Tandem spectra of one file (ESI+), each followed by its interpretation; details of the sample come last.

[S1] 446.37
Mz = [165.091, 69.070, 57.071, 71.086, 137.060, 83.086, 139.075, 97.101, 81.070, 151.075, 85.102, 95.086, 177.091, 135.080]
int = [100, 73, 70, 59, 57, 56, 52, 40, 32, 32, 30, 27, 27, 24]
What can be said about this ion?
Tentative composition C29H49O3+. The selected precursor is its M+1 isotope peak. Retention 9.6 min.

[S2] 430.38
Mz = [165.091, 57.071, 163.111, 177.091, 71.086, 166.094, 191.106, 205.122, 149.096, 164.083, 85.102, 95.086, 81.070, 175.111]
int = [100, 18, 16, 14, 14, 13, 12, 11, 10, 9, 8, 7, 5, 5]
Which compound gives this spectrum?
Small ions: 95.086 C7H11+, 85.102 C6H13+, 71.086 C5H11+, 57.071 C4H9+. Formula: undetermined. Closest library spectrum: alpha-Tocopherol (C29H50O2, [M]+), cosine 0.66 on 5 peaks; too weak to name it. Retention 9.6 min.

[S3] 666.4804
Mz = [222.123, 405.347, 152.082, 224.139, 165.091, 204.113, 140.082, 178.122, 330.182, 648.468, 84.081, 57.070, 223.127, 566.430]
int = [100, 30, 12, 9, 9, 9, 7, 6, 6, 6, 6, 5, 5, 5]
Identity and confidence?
Small ions: 152.082 C7H10N3O+, 140.082 C6H10N3O+, 84.081 C5H10N+, 57.070 C4H9+. Formula: undetermined. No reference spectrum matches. Retention 9.6 min.

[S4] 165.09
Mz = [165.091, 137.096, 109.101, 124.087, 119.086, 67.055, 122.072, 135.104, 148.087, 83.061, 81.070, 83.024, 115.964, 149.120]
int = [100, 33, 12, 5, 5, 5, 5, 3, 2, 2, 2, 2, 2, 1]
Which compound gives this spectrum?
Small ions: 124.087 C6H10N3+, 119.086 C9H11+, 109.101 C8H13+, 81.070 C6H9+, 67.055 C5H7+. Formula: undetermined. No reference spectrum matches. Retention 9.6 min.

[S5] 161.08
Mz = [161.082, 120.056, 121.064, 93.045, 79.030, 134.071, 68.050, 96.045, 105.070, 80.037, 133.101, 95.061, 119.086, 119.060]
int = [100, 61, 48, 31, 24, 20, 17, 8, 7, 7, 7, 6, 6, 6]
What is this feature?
Small ions: 96.045 C5H6NO+, 95.061 C5H7N2+, 93.045 C5H5N2+, 79.030 C4H3N2+, 68.050 C4H6N+. Formula: undetermined. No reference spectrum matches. Retention 9.6 min.

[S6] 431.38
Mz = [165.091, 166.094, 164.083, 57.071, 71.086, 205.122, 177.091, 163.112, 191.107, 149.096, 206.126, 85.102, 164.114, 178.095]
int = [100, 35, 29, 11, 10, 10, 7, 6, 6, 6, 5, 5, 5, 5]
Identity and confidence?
Small ions: 71.086 C5H11+, 57.071 C4H9+. Formula: undetermined. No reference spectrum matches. Retention 9.6 min.

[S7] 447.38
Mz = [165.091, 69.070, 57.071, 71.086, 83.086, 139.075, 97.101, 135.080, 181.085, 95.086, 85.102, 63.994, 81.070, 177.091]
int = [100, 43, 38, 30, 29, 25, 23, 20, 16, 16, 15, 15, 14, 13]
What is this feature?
Small ions: 135.080 C9H11O+, 97.101 C7H13+, 95.086 C7H11+, 85.102 C6H13+, 83.086 C6H11+, 81.070 C6H9+, 71.086 C5H11+, 69.070 C5H9+, 57.071 C4H9+. Formula: undetermined. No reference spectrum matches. Retention 9.6 min.

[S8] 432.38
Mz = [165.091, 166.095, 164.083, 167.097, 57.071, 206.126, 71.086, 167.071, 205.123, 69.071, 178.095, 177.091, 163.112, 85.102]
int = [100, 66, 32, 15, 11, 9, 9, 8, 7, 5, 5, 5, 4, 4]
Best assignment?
Small ions: 167.071 C9H11O3+, 71.086 C5H11+, 69.071 C5H9+, 57.071 C4H9+. Formula: undetermined. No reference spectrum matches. Retention 9.6 min.

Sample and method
Organism: Euphorbiaceae
Mass spectrometer: Q-Exactive Plus
Preparation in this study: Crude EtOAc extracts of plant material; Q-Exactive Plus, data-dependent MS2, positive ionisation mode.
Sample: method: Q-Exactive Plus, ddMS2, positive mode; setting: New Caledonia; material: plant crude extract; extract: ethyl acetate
Title: New Caledonian Euphorbiaceae part1
